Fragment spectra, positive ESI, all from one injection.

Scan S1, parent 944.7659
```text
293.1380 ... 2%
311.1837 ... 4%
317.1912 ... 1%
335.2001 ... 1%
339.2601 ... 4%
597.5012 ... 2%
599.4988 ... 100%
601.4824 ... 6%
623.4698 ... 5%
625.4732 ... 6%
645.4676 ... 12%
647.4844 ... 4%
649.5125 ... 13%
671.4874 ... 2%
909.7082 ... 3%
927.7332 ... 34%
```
Best ion formula, uncertain: C61H102NO6+. A better scan would help confirm this. RT 1585 s.

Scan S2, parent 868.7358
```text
241.1443 ... 1%
259.1339 ... 3%
313.2383 ... 2%
337.2572 ... 2%
547.4538 ... 10%
549.4903 ... 13%
569.4705 ... 6%
571.4706 ... 15% "C37H63O4+"
573.4853 ... 29% "C37H65O4+"
575.4924 ... 41% "C36H65NO4+•"
577.5037 ... 2%
595.4814 ... 31% "C35H65NO6+•"
597.4948 ... 14%
599.4785 ... 6%
601.5120 ... 8%
623.5734 ... 3%
833.6870 ... 9%
851.6885 ... 100%
```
Composition C55H98NO6+; not identified further. Estimated probability 0.98. RT 1586 s.

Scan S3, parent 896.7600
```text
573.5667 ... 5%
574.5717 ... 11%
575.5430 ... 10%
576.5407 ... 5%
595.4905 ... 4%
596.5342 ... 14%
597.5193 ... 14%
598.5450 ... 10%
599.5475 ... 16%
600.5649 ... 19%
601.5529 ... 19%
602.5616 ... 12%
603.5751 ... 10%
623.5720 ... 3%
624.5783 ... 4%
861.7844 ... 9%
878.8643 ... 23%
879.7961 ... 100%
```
Best ion formula, uncertain: C57H100NO6+. What was isolated is the M+2 isotope of that ion. RT 1587 s.

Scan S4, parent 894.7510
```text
285.2187 ... 2%
287.1943 ... 2%
337.2648 ... 2%
339.2780 ... 2%
547.4617 ... 3%
571.5129 ... 2%
573.5068 ... 32% "C34H69O6+"
575.5161 ... 25% "C41H67O+"
595.5063 ... 25% "C40H67O3+"
597.5184 ... 19%
599.5176 ... 32%
601.5429 ... 24%
621.5307 ... 6%
623.5151 ... 11% "C37H69NO6+•"
649.5115 ... 2%
859.7277 ... 9%
877.7479 ... 100% "C57H99NO5+•"
878.3710 ... 2%
```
Best ion formula, uncertain: C57H100NO6+. Likely class: Glycerolipids. Estimated probability 0.80. RT 1588 s.

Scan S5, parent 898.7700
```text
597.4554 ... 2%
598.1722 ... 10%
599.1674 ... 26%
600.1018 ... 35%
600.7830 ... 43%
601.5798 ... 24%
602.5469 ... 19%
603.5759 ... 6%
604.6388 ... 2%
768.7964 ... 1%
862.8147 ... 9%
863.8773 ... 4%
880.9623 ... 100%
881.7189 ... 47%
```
Best ion formula, uncertain: C57H102NO6+. What was isolated is the M+2 isotope of that ion. RT 1598 s.

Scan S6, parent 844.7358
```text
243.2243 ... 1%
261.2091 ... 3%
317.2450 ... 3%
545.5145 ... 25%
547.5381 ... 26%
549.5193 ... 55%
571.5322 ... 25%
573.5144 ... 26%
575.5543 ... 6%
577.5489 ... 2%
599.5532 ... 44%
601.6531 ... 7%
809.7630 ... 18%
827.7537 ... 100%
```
Best ion formula, uncertain: C53H98NO6+. RT 1600 s.

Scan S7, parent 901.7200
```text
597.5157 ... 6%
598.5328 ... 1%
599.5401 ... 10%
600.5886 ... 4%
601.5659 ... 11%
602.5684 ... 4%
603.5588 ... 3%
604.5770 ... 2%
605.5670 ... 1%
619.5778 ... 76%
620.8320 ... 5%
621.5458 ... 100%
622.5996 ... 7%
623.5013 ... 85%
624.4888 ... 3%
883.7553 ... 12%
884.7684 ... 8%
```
C57H98NaO6+; most likely C57H98O6 as [M+Na]+. No structure assigned. Likely class: Glycerolipids. A better scan would help confirm this. Estimated probability 0.92. RT 1601 s.

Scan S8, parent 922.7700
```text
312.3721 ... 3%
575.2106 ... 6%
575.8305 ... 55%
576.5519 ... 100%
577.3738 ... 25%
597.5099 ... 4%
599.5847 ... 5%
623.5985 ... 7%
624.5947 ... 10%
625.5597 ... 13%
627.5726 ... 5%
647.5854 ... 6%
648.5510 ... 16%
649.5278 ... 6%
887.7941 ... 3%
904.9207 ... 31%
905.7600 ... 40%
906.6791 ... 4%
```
Best ion formula, uncertain: C59H102NO6+. What was isolated is the M+2 isotope of that ion. RT 1603 s.

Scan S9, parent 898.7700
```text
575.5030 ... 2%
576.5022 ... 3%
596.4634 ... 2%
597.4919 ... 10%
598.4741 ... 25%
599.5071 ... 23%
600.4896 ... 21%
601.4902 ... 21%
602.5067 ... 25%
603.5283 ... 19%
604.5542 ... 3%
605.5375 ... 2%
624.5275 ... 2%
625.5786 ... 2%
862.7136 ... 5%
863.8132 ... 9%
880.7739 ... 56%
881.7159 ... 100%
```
Best ion formula, uncertain: C57H102NO6+. What was isolated is the M+2 isotope of that ion. RT 1608 s.

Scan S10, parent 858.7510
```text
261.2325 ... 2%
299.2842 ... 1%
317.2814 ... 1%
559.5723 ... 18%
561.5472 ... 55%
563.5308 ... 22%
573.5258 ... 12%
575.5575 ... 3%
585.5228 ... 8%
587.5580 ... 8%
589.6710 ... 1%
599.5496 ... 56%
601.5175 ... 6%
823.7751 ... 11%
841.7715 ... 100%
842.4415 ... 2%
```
Best ion formula, uncertain: C54H100NO6+. RT 1610 s.

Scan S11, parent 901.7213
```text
571.6292 ... 4%
595.5318 ... 7% "C37H71O5+"
597.5231 ... 21%
599.5474 ... 7%
601.5694 ... 9%
603.5732 ... 3%
617.5527 ... 15% "C40H73O4+"
619.5237 ... 81% "C37H72NaO5+"
620.6949 ... 5%
621.5715 ... 70%
622.7380 ... 5%
623.5609 ... 100%
624.5372 ... 4%
625.5774 ... 12% "C39H77O5+"
645.5368 ... 23%
647.5774 ... 6% "C45H75O2+"
883.7712 ... 8%
884.8699 ... 4%
```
C57H98NaO6+; most likely C57H98O6 as [M+Na]+. No structure assigned. Likely class: Glycerolipids. A better scan would help confirm this. Estimated probability 0.92. RT 1611 s.

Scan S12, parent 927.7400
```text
353.2455 ... 3%
575.5035 ... 7%
576.5066 ... 2%
597.4857 ... 8%
598.4895 ... 3%
601.5192 ... 4%
623.5022 ... 7%
624.5059 ... 2%
625.5191 ... 7%
626.5225 ... 3%
645.4855 ... 6%
647.5007 ... 14%
648.5055 ... 5%
649.5180 ... 7%
650.5225 ... 3%
671.5010 ... 12% "C43H68NaO4+"
672.5045 ... 5%
927.7411 ... 100% "precursor"
```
C59H100NaO6+; most likely C59H100O6 as [M+Na]+. No structure assigned. Likely class: Glycerolipids. Estimated probability 0.89. RT 1615 s.

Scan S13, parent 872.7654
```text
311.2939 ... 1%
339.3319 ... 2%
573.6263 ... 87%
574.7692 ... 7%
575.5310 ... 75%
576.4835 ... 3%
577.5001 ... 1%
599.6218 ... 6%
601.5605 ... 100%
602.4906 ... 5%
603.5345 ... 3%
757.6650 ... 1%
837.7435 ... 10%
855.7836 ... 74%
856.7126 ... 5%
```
Best ion formula, uncertain: C55H102NO6+. RT 1620 s.

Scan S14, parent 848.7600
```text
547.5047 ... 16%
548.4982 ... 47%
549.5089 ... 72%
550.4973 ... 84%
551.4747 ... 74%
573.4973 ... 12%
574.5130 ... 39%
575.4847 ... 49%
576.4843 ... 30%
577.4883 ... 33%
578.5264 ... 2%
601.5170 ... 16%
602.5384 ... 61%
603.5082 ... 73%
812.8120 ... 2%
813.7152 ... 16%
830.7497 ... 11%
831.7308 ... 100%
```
Best ion formula, uncertain: C53H100NO6+. What was isolated is the M+2 isotope of that ion. Estimated probability 0.81. RT 1620 s.

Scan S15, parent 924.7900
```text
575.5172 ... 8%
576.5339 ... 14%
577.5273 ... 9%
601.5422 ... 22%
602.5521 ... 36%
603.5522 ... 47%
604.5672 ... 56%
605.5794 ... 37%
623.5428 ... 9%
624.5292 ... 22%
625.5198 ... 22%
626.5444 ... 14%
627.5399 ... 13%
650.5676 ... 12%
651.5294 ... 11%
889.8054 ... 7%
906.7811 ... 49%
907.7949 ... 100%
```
Best ion formula, uncertain: C59H104NO6+. What was isolated is the M+2 isotope of that ion. Estimated probability 0.65. RT 1621 s.

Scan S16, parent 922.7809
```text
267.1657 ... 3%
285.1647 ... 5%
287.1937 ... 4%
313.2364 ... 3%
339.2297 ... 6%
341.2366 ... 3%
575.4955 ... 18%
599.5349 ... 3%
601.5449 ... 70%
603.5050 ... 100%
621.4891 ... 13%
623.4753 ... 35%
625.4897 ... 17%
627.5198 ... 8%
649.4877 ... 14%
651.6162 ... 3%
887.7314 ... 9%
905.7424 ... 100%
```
Best ion formula, uncertain: C59H104NO6+. RT 1622 s.

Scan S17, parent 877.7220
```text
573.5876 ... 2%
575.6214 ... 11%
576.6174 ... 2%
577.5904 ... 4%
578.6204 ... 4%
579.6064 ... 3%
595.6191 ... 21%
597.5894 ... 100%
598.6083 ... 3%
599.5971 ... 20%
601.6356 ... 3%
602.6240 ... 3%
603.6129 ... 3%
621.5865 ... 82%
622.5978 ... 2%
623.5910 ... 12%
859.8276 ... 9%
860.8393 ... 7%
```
Best ion formula, uncertain: C57H97O6+. Another ion of the same compound would help confirm this. RT 1625 s.

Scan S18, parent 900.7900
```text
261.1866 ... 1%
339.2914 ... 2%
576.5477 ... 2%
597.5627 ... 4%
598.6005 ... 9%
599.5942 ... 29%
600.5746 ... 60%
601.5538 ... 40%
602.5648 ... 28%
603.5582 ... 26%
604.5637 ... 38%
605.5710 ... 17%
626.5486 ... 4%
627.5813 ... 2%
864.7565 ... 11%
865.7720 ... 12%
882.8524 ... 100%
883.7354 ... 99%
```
Best ion formula, uncertain: C57H104NO6+. What was isolated is the M+2 isotope of that ion. RT 1631 s.

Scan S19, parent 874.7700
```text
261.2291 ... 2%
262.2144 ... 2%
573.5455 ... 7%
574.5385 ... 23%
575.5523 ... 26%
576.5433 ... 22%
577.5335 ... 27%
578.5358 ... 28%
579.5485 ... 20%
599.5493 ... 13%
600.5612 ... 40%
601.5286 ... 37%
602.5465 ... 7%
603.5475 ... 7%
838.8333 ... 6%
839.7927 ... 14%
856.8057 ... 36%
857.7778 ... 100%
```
Best ion formula, uncertain: C55H102NO6+. What was isolated is the M+2 isotope of that ion. RT 1632 s.

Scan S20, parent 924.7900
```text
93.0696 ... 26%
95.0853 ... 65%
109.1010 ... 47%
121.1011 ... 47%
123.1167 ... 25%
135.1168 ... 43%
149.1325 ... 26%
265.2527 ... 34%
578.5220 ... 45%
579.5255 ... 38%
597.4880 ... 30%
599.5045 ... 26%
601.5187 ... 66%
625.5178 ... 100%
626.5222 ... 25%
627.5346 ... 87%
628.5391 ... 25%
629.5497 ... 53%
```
Best ion formula, uncertain: C59H104NO6+. RT 1632 s.

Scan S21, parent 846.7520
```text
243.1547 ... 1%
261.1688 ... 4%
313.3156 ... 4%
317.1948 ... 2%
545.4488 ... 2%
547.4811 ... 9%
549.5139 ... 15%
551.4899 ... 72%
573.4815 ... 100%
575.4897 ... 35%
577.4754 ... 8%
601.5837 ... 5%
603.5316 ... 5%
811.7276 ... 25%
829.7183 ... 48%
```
Composition C53H100NO6+; not identified further. RT 1634 s.

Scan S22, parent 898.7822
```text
261.2268 ... 2%
269.2166 ... 1%
287.2451 ... 2%
313.3193 ... 2%
339.3933 ... 2%
551.5471 ... 3%
575.5983 ... 7%
577.5816 ... 35%
597.5784 ... 21% "C38H77O4+"
599.5752 ... 38% "C41H75O2+"
601.6019 ... 21%
603.5910 ... 34%
605.5859 ... 4% "C40H77O3+"
625.5803 ... 15% "C42H75NO2+•"
627.5759 ... 2%
863.8533 ... 11%
881.8423 ... 100%
```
Best ion formula, uncertain: C57H104NO6+. Estimated probability 0.80. RT 1639 s.

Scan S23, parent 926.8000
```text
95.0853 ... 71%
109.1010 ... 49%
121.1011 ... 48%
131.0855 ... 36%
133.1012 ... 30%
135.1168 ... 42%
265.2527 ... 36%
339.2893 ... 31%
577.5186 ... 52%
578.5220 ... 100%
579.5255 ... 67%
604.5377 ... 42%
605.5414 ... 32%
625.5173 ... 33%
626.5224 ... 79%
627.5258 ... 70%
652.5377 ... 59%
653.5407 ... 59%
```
Composition C59H106NO6+; not identified further. Likely class: Glycerolipids. What was isolated is the M+2 isotope of that ion. Estimated probability 0.95. RT 1640 s.

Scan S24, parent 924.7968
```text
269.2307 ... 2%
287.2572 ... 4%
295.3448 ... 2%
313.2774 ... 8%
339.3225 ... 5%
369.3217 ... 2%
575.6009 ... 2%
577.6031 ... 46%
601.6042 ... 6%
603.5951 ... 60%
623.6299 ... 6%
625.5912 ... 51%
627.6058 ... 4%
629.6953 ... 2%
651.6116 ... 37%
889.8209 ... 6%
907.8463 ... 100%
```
Composition C59H106NO6+; not identified further. A better scan would help confirm this. RT 1642 s.

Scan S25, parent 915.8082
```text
593.5399 ... 6%
599.5001 ... 58%
600.4982 ... 53% "C38H66NO4+"
601.6414 ... 7% "C41H81N2+"
615.4826 ... 37% "C38H65NO5+•"
616.6373 ... 32% "C42H82NO+"
617.6259 ... 18% "C42H81O2+"
618.6342 ... 32%
619.5318 ... 32% "C39H71O5+"
620.6339 ... 26% "C41H82NO2+"
632.7134 ... 7%
634.7433 ... 12%
842.0882 ... 7%
880.6490 ... 11%
896.9330 ... 13%
897.8967 ... 60%
898.7911 ... 100%
915.8138 ... 15% "precursor"
```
Best ion formula, uncertain: C57H107N2O6+. Another ion of the same compound would help confirm this. Estimated probability 0.89. RT 1648 s.

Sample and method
Sample origin: Homo sapiens
MS platform: LTQ Velos ETD
This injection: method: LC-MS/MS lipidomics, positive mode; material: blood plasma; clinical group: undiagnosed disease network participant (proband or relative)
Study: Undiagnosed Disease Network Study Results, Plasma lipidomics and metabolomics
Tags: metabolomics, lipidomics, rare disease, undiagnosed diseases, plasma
